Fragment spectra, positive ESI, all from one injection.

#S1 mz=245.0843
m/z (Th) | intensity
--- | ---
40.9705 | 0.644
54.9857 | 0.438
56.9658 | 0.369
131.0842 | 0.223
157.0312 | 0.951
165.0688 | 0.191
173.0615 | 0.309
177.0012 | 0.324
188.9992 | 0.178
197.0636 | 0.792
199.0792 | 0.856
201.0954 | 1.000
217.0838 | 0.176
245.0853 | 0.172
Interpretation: Neutral losses: CO2 to 201.0954, CH2O2 to 199.0792.

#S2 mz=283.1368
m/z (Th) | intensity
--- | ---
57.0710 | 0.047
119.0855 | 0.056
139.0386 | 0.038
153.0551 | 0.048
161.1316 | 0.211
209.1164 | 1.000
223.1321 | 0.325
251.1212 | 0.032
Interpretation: Small ions: 119.0855 C9H11+. Candidate ion formulas, none certain: C15H23O3S+ 0.08.

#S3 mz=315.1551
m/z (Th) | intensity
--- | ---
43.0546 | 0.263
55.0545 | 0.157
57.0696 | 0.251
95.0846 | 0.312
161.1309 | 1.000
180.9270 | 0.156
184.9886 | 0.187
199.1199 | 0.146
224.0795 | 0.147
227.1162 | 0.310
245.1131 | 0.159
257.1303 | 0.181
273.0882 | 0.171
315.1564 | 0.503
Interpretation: Small ions: 57.0696 C4H9+, 55.0545 C4H7+, 43.0546 C3H7+.

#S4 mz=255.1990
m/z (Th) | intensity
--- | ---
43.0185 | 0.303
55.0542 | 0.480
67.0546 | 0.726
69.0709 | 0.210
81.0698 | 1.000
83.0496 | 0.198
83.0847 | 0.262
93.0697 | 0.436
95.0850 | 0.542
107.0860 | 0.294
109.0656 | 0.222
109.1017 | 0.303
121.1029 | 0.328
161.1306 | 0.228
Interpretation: Small ions: 55.0542 C4H7+.

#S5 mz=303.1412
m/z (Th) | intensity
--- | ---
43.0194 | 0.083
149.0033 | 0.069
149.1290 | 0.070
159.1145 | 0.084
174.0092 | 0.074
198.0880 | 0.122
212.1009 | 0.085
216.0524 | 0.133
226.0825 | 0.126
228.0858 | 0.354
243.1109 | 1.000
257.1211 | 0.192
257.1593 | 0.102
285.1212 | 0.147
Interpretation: Unassigned.

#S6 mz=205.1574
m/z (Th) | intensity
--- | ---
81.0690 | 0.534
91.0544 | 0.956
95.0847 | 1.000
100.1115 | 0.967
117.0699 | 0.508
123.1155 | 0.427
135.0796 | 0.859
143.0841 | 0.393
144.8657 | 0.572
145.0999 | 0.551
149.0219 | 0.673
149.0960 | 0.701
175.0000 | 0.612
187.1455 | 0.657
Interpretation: Neutral losses: H2O to 187.1455. Small ions: 149.0960 C10H13O+, 117.0699 C9H9+, 91.0544 C7H7+. Often a marker: 91.0544 (benzyl or tropylium); isomers are possible.

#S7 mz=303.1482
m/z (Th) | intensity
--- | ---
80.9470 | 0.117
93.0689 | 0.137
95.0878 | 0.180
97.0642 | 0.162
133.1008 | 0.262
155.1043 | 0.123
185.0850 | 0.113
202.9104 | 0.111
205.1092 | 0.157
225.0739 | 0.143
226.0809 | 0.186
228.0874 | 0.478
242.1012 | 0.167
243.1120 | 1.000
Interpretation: Small ions: 133.1008 C10H13+, 97.0642 C6H9O+.

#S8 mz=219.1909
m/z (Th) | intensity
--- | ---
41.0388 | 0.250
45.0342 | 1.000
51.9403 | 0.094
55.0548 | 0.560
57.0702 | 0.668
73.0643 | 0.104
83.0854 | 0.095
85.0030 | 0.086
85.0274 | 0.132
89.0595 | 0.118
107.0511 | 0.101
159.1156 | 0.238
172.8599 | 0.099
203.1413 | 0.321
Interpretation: Small ions: 57.0702 C4H9+.

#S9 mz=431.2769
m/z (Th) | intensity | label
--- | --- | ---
43.0544 | 0.037 | C3H7+
119.0858 | 0.201 | C9H11+
135.0803 | 0.130 | C9H11O+
158.0808 | 0.035 | 
187.0161 | 0.030 | 
211.1139 | 0.037 | 
215.1786 | 0.034 | C16H23+
239.1788 | 0.027 | 
249.1840 | 0.049 | C16H25O2+ (C8H15NaO3 lost)
256.8807 | 0.025 | 
299.1378 | 0.047 | 
385.1950 | 0.027 | 
413.3296 | 0.033 | 
431.2747 | 1.000 | C24H40NaO5+ (precursor)
Interpretation: Ion formula probably C24H40NaO5+. Estimated probability 0.60.

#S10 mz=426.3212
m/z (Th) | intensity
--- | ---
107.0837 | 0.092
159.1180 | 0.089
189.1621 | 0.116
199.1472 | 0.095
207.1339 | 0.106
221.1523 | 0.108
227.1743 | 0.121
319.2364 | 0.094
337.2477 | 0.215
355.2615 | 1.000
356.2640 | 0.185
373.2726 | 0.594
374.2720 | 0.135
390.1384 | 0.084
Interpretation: Composition C24H44NO5+; not identified further.

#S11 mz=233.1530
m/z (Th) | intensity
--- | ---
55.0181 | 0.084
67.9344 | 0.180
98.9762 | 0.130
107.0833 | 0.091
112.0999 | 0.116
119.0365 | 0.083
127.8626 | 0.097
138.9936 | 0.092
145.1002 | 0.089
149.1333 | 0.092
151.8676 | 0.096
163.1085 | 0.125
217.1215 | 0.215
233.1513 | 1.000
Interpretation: Small ions: 55.0181 C3H3O+.

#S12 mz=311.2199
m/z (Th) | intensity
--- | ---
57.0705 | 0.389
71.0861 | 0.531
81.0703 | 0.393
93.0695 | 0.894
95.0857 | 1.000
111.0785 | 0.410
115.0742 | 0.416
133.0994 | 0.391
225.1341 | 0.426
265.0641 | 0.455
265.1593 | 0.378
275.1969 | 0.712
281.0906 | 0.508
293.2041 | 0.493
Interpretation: Small ions: 95.0857 C7H11+, 93.0695 C7H9+.

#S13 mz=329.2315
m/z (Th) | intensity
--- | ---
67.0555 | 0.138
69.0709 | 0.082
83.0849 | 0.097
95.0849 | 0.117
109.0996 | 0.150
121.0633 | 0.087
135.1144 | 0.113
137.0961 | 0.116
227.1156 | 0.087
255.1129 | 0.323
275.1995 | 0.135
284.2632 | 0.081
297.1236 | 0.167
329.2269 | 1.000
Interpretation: Neutral losses: 3 H2O to 275.1995. Small ions: 137.0961 C9H13O+, 83.0849 C6H11+.

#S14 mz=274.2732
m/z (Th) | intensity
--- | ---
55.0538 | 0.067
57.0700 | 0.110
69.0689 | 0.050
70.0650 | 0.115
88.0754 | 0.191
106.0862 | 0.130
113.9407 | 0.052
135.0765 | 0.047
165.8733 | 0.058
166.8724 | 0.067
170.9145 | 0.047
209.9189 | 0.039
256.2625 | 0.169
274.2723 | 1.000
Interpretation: Neutral losses: H2O to 256.2625. Candidate ion formulas, none certain: C16H36NO2+ 0.83. The first would be C16H35NO2 as [M+H]+. If C16H36NO2+: fragment formulas: 256.2625 C16H34NO+, 106.0862 C4H12NO2+, 88.0754 C4H10NO+, 70.0650 C4H8N+, 69.0689 C5H9+, 57.0700 C4H9+, 55.0538 C4H7+. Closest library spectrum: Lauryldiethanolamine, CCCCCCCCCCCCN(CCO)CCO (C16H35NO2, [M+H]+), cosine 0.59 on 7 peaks; too weak to name it.

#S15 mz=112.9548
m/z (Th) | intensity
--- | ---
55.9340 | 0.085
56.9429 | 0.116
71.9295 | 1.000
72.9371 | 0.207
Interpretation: Reads as inorganic or metal-containing ion. Estimated probability 0.80.

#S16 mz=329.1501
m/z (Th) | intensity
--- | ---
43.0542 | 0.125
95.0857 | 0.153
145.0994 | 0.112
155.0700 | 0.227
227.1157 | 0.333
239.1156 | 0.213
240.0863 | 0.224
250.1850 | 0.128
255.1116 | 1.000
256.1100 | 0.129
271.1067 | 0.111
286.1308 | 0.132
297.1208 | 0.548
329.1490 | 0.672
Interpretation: Small ions: 155.0700 C8H11O3+, 95.0857 C7H11+, 43.0542 C3H7+.

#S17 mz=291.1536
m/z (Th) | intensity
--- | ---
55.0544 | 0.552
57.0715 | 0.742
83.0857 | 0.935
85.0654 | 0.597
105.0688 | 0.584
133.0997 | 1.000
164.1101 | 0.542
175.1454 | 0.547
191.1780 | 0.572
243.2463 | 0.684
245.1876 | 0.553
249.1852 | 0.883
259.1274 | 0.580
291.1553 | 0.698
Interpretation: Neutral losses: CH4O to 259.1274. Small ions: 83.0857 C6H11+, 55.0544 C4H7+.

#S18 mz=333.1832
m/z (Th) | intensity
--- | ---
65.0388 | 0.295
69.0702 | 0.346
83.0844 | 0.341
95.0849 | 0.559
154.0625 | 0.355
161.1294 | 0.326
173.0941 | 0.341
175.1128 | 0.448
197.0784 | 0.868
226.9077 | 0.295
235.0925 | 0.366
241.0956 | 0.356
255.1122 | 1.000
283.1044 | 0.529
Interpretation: Small ions: 69.0702 C5H9+, 65.0388 C5H5+.

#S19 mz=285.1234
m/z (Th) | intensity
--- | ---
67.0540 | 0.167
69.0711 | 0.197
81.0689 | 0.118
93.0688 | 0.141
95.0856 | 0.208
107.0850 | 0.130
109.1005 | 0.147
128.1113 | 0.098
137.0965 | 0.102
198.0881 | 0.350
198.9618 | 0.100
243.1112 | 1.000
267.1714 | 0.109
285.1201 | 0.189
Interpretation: Ion C16H17N2O3+, likely [M+H]+ of C16H16N2O3; structure open.

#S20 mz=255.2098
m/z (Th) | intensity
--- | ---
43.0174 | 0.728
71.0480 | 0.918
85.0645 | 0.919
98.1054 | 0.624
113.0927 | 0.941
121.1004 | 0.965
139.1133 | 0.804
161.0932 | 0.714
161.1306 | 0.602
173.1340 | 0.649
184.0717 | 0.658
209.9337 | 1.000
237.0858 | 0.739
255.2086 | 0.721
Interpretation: Small ions: 43.0174 C2H3O+.

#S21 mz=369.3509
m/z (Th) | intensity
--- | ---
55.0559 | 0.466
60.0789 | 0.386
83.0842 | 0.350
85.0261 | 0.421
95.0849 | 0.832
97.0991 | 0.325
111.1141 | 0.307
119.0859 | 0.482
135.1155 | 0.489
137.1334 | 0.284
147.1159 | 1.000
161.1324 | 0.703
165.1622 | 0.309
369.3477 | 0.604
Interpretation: Small ions: 161.1324 C12H17+, 95.0849 C7H11+.

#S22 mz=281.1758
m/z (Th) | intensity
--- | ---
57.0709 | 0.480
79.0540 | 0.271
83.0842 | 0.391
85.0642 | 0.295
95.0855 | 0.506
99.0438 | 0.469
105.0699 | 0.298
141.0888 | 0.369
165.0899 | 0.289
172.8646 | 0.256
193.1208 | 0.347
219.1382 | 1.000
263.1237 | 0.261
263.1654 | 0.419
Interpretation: Neutral losses: H2O to 263.1654. Small ions: 105.0699 C8H9+, 99.0438 C5H7O2+, 95.0855 C7H11+, 85.0642 C5H9O+, 79.0540 C6H7+.

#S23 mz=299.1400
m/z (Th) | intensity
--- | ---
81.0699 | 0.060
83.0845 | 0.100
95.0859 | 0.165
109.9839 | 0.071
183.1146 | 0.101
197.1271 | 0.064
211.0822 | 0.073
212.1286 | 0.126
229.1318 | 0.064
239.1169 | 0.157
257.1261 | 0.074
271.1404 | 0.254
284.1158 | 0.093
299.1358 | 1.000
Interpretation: Small ions: 81.0699 C6H9+.

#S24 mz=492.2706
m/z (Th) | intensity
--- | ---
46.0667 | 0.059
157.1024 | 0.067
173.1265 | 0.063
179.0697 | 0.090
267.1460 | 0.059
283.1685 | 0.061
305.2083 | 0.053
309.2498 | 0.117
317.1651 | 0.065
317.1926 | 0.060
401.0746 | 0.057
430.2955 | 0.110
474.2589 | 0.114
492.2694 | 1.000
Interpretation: Neutral losses: H2O to 474.2589.

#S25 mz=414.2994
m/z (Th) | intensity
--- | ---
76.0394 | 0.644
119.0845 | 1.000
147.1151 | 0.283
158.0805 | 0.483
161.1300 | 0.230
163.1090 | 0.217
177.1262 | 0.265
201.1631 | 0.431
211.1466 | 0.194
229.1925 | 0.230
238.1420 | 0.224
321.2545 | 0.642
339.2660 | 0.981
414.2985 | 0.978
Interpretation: Neutral losses: C2H5NO2 to 339.2660. Small ions: 158.0805 C7H12NO3+, 76.0394 C2H6NO2+.

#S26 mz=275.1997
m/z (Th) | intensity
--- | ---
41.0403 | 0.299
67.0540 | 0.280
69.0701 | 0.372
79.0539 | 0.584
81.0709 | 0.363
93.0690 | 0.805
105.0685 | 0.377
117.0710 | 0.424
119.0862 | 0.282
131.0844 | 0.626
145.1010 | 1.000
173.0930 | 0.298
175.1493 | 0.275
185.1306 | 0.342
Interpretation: Ion formula probably C18H27O2+.

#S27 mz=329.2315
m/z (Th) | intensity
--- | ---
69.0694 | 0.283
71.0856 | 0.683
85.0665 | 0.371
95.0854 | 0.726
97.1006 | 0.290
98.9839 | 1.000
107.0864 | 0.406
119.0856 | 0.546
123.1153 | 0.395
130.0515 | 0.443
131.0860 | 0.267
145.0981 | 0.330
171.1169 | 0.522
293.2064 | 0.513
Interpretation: Small ions: 171.1169 C13H15+, 119.0856 C9H11+, 97.1006 C7H13+, 95.0854 C7H11+, 71.0856 C5H11+, 69.0694 C5H9+.

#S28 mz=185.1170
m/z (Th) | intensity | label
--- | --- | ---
41.0393 | 0.284 | C3H5+ (C7H12O3 lost)
55.0537 | 0.527 | C4H7+ (C6H10O3 lost)
57.0338 | 0.210 | C3H5O+ (C7H12O2 lost)
67.0545 | 0.263 | C5H7+ (C5H10O3 lost)
69.0693 | 0.518 | C5H9+ (C5H8O3 lost)
71.0504 | 0.514 | 
79.0538 | 0.511 | C6H7+ (C4H10O3 lost)
83.0480 | 0.211 | 
91.0531 | 0.251 | C7H7+ (C3H10O3 lost)
93.0690 | 1.000 | C7H9+ (C3H8O3 lost)
95.0852 | 0.402 | C7H11+ (C3H6O3 lost)
107.0829 | 0.191 | 
129.0686 | 0.234 | 
143.0853 | 0.270 | 
Interpretation: Ion C10H17O3+, likely [M+H]+ of C10H16O3; structure open. Estimated probability 0.77.

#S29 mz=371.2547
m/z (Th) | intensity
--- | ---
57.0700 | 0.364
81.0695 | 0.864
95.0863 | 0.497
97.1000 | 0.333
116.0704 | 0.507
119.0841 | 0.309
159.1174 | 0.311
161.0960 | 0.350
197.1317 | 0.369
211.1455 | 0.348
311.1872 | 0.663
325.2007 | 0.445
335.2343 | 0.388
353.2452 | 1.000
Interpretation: Neutral losses: 2 H2O to 335.2343. Small ions: 116.0704 C5H10NO2+, 81.0695 C6H9+, 57.0700 C4H9+.

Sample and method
Species: Homo sapiens
Mass spectrometer: 6545 Q-TOF LC/MS
Project: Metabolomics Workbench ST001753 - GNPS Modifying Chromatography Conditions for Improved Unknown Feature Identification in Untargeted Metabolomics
